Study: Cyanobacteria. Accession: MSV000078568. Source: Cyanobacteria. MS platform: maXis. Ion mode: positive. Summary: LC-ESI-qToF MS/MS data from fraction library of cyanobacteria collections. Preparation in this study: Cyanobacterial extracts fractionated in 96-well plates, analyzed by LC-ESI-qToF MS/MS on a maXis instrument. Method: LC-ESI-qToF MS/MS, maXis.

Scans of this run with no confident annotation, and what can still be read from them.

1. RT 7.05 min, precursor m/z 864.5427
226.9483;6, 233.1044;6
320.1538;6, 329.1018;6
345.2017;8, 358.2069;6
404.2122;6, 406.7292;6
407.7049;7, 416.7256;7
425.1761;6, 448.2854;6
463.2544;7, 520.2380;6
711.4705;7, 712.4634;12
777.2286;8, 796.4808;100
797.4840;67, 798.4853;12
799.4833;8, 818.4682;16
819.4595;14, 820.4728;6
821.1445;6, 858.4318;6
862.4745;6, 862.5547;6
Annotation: Best ion formula, uncertain: C48H80Cl2N3O6+. This ion alone may not settle the call. Confidence 0.68.
Annotated peaks: 226.9483 C6H5Cl2O5+; 796.4808 C43H72Cl2N3O6+ (C5H8 lost); 797.4840 C47H71Cl2N2O4+ (CH9NO2 lost); 820.4728 C45H72Cl2N3O6+ (C3H8 lost)

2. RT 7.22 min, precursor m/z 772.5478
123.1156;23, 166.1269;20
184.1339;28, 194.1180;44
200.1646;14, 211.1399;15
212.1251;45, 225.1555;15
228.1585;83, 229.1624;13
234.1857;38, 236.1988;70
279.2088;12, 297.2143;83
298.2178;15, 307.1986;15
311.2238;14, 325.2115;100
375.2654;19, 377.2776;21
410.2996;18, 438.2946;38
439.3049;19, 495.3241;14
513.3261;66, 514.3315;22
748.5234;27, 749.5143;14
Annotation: Tentatively the lipid PS 36:1 (C42H80NO10P, [M+H-H2O]+). Confidence 0.56.
Annotated peaks: 123.1156 C9H15+; 184.1339 C10H18NO2+; 194.1180 C11H16NO2+; 200.1646 C11H22NO2+; 228.1585 C12H22NO3+; 234.1857 C15H24NO+; 236.1988 C15H26NO+; 438.2946 C21H45NO6P+; 439.3049 C25H43O6+; 495.3241 C28H48O5P+

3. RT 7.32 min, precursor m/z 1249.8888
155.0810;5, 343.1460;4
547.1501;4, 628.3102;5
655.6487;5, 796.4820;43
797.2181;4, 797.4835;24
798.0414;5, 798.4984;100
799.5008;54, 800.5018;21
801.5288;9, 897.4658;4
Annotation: Best ion formula, uncertain: C64H129O22+. This ion alone may not settle the call.

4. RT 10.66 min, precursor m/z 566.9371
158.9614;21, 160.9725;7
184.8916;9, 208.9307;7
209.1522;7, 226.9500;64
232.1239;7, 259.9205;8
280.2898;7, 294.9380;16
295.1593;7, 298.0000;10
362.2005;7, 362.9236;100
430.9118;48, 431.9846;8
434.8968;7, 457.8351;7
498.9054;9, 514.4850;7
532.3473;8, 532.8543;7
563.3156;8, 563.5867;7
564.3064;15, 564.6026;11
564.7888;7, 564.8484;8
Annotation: Reads as inorganic or metal-containing ion. This scan alone may not settle the call. Confidence 0.76.

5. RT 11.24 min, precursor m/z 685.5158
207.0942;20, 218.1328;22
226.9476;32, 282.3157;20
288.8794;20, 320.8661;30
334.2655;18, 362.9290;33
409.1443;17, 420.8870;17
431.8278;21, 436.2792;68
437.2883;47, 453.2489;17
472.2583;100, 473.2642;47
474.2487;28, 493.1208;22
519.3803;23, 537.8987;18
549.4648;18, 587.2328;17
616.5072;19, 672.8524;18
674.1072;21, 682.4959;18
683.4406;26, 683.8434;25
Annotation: Best ion formula, uncertain: C39H74O7P+. This ion alone may not settle the call.

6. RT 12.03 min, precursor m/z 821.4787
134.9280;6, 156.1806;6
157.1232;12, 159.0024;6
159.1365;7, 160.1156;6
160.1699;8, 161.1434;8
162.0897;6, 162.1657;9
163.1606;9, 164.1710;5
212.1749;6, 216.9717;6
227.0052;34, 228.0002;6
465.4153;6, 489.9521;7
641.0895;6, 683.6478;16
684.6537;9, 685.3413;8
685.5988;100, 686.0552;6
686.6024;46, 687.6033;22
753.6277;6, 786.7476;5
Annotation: Best ion formula, uncertain: C46H70NaO11+. This ion alone may not settle the call. Much of the strong signal is not assigned to this ion.
